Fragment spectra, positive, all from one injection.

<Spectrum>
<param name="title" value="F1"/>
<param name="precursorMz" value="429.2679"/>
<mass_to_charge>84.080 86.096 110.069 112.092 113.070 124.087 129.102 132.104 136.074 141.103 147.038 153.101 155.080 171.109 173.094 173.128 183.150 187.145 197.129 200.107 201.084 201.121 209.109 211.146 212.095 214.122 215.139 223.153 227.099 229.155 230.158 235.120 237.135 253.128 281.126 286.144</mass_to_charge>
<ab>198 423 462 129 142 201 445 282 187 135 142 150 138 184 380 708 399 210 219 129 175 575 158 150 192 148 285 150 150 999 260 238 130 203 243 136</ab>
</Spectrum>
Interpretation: Likely formula C20H36N4O6 ([M+H]+, ion C20H37N4O6+). This scan alone may not settle the call. Eluted at 3.2 min.
Peaks: 84.080 = C5H10N+; 86.096 = C5H12N+; 113.070 = C5H9N2O+; 129.102 = C6H13N2O+; 147.038 = C4H7N2O4+; 153.101 = C8H13N2O+; 155.080 = C7H11N2O2+; 173.128 = C8H17N2O2+; 200.107 = C13H14NO+; 211.146 = C16H19+; 214.122 = C14H16NO+; 215.139 = C10H19N2O3+; 229.155 = C14H19N3+•; 235.120 = C13H17NO3+•; 237.135 = C13H19NO3+•; 253.128 = C11H17N4O3+; 286.144 = C17H20NO3+

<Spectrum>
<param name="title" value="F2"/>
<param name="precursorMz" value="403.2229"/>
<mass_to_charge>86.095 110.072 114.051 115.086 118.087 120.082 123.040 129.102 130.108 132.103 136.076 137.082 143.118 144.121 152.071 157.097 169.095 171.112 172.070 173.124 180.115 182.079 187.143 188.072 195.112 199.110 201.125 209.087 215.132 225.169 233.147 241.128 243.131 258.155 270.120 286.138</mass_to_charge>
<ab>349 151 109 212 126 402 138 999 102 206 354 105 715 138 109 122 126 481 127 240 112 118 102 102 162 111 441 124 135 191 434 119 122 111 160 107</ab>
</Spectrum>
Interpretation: Low-mass fragments fit 172.070 C6H10N3O3+, 143.118 C7H15N2O+, 129.102 C6H13N2O+, 115.086 C5H11N2O+, 86.095 C5H12N+. Eluted at 3.1 min.

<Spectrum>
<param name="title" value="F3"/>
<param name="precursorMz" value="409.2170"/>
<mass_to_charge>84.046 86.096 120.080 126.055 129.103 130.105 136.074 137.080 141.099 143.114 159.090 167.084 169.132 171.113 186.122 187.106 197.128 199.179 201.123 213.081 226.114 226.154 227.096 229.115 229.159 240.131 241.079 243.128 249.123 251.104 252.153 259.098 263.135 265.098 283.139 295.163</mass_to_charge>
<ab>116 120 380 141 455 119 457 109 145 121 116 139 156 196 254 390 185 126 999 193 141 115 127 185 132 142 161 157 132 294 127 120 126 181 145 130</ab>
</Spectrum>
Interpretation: Low-mass fragments fit 126.055 C6H8NO2+, 120.080 C8H10N+, 86.096 C5H12N+. Eluted at 3.2 min.

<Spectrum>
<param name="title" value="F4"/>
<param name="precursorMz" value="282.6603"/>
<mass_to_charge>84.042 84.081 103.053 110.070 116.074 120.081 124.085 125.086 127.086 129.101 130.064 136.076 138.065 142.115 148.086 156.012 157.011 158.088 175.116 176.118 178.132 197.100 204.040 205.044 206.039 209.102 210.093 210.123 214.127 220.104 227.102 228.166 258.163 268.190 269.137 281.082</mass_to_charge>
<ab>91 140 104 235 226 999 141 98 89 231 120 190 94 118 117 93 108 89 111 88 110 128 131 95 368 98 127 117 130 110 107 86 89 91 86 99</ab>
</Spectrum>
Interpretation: No confident match or formula. Eluted at 3.1 min.

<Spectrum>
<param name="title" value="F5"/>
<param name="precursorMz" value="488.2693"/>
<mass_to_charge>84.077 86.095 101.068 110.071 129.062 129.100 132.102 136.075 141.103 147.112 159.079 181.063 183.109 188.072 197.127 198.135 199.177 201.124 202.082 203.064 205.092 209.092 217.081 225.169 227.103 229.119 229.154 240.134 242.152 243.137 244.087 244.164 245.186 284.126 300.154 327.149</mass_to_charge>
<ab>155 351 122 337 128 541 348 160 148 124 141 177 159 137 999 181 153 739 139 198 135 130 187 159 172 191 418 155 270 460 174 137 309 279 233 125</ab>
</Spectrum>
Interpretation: Likely formula C21H37N5O8 ([M+H]+, ion C21H38N5O8+). This scan alone may not settle the call. Eluted at 3.1 min.
Peaks: 110.071 = C5H8N3+; 132.102 = C6H14NO2+; 136.075 = C8H10NO+; 147.112 = C6H15N2O2+; 181.063 = C13H9O+; 183.109 = C4H15N4O4+; 197.127 = C10H17N2O2+; 201.124 = C12H15N3+•; 203.064 = C7H11N2O5+; 205.092 = C6H13N4O4+; 209.092 = C10H13N2O3+; 217.081 = C8H13N2O5+; 225.169 = C11H21N4O+; 227.103 = C13H13N3O+•; 229.119 = C13H15N3O+•; 229.154 = C11H21N2O3+; 240.134 = C11H18N3O3+; 242.152 = C16H20NO+; 243.137 = C16H19O2+; 244.164 = C11H22N3O3+; 245.186 = C15H23N3+•; 300.154 = C13H22N3O5+; 327.149 = C10H23N4O8+

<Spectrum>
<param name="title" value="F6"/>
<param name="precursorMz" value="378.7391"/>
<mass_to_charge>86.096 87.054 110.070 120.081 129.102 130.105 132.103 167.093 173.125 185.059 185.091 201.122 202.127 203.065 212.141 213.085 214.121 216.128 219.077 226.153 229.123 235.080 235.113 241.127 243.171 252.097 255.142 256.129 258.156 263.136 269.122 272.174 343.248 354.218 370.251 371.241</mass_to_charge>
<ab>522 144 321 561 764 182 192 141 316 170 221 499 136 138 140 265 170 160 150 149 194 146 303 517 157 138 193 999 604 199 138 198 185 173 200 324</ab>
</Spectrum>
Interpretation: Low-mass fragments fit 120.081 C8H10N+, 87.054 C3H7N2O+, 86.096 C5H12N+. Eluted at 3.1 min.

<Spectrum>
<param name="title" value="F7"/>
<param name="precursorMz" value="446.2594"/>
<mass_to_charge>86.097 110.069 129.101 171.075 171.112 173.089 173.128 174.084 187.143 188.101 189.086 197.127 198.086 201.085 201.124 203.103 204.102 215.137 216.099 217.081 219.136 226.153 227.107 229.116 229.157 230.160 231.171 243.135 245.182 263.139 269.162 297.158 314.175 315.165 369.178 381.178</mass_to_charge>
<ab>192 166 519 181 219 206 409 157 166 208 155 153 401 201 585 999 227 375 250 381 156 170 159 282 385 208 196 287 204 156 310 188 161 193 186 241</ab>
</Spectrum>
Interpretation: Low-mass fragments fit 171.075 C7H11N2O3+, 86.097 C5H12N+. Eluted at 3.1 min.

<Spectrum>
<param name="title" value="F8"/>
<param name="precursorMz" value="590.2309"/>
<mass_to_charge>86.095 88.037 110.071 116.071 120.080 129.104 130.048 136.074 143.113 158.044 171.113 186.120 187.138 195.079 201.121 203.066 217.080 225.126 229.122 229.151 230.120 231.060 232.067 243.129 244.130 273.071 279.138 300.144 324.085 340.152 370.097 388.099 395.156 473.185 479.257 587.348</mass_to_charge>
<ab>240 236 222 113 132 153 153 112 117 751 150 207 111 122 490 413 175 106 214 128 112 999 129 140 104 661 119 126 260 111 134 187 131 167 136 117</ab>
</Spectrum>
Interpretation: Low-mass fragments fit 120.080 C8H10N+, 116.071 C5H10NO2+, 86.095 C5H12N+. Eluted at 3.1 min.

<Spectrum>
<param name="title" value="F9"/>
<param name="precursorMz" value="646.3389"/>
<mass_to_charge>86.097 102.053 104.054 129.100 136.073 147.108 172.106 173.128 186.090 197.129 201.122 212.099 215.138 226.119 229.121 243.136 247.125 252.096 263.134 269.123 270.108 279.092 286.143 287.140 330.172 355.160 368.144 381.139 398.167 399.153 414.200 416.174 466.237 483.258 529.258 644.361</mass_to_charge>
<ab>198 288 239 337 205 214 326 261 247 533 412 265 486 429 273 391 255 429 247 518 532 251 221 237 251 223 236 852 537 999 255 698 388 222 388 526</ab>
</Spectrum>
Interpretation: Best ion formula, uncertain: C27H48N7O11+. The call may need more than this one scan. Eluted at 3.2 min.
Peaks: 86.097 = C5H12N+; 173.128 = C8H17N2O2+; 186.090 = C12H12NO+; 201.122 = C9H17N2O3+; 215.138 = C10H19N2O3+; 229.121 = C15H17O2+; 243.136 = C16H19O2+; 252.096 = C11H14N3O4+; 263.134 = C9H19N4O5+; 279.092 = C8H15N4O7+; 286.143 = C17H20NO3+; 287.140 = C21H19O+; 368.144 = C16H22N3O7+; 398.167 = C16H24N5O7+; 416.174 = C16H26N5O8+

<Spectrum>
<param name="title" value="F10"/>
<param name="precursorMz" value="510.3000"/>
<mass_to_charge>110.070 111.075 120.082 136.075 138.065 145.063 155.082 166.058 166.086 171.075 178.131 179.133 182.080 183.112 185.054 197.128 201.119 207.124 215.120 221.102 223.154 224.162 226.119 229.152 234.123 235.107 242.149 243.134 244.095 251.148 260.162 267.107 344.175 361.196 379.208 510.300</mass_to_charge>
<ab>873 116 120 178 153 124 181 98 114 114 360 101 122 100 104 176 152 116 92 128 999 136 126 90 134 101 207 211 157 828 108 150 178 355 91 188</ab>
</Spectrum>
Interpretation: Likely formula C23H39N7O6 ([M+H]+, ion C23H40N7O6+). Eluted at 3.2 min.
Peaks: 110.070 = C5H8N3+; 136.075 = C8H10NO+; 138.065 = C6H8N3O+; 145.063 = C10H9O+; 166.086 = C9H12NO2+; 171.075 = C7H11N2O3+; 182.080 = C9H12NO3+; 183.112 = C9H15N2O2+; 197.128 = C10H17N2O2+; 221.102 = C10H13N4O2+; 223.154 = C11H19N4O+; 229.152 = C11H21N2O3+; 235.107 = C12H15N2O3+; 242.149 = C11H20N3O3+; 244.095 = C14H14NO3+; 260.162 = C16H22NO2+; 267.107 = C11H15N4O4+; 361.196 = C17H25N6O3+; 510.300 = C23H40N7O6+ (precursor)

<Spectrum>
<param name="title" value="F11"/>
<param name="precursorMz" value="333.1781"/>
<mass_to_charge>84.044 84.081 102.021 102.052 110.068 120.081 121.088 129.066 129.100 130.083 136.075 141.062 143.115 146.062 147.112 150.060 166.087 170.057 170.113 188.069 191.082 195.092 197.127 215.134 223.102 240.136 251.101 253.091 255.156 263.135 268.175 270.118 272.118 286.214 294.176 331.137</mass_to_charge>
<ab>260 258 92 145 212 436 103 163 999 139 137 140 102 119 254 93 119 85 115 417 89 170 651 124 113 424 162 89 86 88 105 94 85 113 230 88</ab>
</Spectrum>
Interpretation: Best ion formula, uncertain: C16H26N2NaO4+. This scan alone may not settle the call. Eluted at 3.1 min.
Peaks: 84.044 = C4H6NO+; 84.081 = C5H10N+; 121.088 = C8H11N+•; 129.066 = C5H9N2O2+; 129.100 = C6H13N2O+; 136.075 = C8H10NO+; 141.062 = C4H10N2NaO2+; 147.112 = C6H15N2O2+; 170.057 = C9H9NNaO+; 197.127 = C10H17N2O2+; 215.134 = C8H20N2NaO3+; 240.136 = C16H18NO+ (loss of H8NNaO3); 263.135 = C12H20N2NaO3+ (loss of C4H6O)

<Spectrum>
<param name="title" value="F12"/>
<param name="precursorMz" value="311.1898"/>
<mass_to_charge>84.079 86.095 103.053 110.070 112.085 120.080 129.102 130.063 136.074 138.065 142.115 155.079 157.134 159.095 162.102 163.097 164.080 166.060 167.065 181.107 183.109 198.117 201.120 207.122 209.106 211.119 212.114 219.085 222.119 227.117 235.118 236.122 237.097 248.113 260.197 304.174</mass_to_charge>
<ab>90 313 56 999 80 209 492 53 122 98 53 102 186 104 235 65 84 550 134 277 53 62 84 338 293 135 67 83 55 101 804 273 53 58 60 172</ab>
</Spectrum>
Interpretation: Low-mass fragments fit 138.065 C6H8N3O+, 120.080 C8H10N+, 110.070 C5H8N3+, 103.053 C8H7+, 86.095 C5H12N+. Eluted at 3.2 min.

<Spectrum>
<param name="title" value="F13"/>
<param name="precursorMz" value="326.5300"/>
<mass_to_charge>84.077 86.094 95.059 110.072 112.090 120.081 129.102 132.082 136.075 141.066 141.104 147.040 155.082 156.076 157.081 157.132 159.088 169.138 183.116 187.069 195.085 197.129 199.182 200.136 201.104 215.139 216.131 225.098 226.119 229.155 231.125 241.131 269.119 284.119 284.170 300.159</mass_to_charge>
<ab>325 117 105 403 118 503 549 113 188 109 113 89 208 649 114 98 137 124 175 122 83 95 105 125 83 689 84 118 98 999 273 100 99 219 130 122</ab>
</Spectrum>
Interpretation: Low-mass fragments fit 120.081 C8H10N+. Eluted at 3.1 min.

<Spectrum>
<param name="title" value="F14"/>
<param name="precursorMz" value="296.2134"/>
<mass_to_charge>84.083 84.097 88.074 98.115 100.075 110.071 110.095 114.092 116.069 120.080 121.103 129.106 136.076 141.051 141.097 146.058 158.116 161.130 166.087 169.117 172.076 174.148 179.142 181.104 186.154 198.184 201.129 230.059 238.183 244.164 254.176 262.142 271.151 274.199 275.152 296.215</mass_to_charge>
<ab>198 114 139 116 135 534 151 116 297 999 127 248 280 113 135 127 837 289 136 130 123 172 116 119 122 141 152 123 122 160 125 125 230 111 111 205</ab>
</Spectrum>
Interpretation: Low-mass fragments fit 120.080 C8H10N+, 110.095 C7H12N+, 88.074 C4H10NO+. Eluted at 3.1 min.

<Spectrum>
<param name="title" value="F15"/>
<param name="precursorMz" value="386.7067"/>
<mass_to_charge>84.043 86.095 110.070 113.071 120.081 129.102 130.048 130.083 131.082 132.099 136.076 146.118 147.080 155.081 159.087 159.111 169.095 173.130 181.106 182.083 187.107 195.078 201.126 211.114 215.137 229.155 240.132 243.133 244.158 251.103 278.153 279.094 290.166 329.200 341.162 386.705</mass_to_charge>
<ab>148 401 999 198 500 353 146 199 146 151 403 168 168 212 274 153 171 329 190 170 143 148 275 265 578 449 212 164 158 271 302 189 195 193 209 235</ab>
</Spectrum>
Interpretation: Low-mass fragments fit 146.118 C7H16NO2+, 113.071 C5H9N2O+, 110.070 C5H8N3+, 86.095 C5H12N+. Eluted at 3.1 min.

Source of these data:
Organism: Homo sapiens
Instrument: maXis
This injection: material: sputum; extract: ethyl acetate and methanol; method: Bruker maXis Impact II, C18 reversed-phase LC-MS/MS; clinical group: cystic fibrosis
Dataset: Longitudinal CF Sputum Samples
